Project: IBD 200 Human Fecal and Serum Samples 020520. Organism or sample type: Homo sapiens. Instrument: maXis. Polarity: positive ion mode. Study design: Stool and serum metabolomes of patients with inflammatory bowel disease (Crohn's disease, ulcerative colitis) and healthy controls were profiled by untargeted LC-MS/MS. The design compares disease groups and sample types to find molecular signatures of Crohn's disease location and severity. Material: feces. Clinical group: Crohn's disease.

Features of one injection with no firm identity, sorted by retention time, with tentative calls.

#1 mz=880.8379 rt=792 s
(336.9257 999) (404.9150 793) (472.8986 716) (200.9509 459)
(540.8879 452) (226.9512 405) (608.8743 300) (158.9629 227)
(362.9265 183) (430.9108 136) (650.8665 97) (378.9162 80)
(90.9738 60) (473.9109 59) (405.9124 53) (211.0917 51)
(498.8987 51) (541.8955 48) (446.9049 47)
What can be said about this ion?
Probably not a sample metabolite as such: salt cluster ion, C10H15O26PNa13+. (p = 0.81)

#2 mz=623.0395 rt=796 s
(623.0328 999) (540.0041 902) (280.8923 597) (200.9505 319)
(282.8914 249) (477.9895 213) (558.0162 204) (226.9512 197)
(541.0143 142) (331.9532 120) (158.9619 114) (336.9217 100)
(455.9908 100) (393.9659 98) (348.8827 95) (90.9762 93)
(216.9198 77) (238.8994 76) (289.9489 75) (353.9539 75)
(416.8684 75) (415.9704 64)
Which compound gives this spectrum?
Likely inorganic or metal-containing ion. A better scan would help confirm this. (p = 0.78)

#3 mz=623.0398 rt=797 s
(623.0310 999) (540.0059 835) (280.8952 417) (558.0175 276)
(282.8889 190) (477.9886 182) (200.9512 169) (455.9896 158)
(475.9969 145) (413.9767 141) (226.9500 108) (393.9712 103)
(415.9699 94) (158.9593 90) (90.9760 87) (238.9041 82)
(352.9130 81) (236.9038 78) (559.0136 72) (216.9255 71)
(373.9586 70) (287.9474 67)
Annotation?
Likely inorganic or metal-containing ion. (p = 0.80)

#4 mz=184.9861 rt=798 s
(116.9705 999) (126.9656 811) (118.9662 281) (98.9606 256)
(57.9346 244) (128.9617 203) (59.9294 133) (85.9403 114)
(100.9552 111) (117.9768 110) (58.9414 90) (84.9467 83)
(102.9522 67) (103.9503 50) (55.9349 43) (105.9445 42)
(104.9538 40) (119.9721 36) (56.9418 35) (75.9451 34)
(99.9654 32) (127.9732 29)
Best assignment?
Likely inorganic or metal-containing ion. (p = 0.80)

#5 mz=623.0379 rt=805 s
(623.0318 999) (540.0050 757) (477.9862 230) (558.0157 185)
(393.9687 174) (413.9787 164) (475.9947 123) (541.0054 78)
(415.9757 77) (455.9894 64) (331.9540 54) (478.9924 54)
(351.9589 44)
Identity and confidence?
Likely inorganic or metal-containing ion. A better scan would help confirm this. (p = 0.78)

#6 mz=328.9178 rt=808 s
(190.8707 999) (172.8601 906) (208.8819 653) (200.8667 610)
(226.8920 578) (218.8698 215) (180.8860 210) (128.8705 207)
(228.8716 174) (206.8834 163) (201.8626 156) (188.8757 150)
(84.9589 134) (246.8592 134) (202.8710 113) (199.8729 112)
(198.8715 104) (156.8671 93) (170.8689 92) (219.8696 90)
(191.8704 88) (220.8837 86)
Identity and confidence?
Likely inorganic or metal-containing ion. (p = 0.80)

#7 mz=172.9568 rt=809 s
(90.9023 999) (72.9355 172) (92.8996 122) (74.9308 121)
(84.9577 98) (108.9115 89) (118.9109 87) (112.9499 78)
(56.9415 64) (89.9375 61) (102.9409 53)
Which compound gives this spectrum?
Likely inorganic or metal-containing ion. (p = 0.80)

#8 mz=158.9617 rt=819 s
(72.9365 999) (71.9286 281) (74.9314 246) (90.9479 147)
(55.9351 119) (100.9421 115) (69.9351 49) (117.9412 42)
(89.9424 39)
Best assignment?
Likely inorganic or metal-containing ion. (p = 0.80)

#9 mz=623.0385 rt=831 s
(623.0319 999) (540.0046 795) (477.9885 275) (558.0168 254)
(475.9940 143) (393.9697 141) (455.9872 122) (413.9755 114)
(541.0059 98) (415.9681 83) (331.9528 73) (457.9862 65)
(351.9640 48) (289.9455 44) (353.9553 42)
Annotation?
Likely inorganic or metal-containing ion. A better scan would help confirm this. (p = 0.77)

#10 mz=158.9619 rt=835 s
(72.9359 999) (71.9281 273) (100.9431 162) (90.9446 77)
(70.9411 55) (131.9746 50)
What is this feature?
Likely inorganic or metal-containing ion. (p = 0.80)

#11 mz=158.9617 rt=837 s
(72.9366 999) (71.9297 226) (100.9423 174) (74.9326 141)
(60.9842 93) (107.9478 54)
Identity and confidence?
Likely inorganic or metal-containing ion. (p = 0.80)
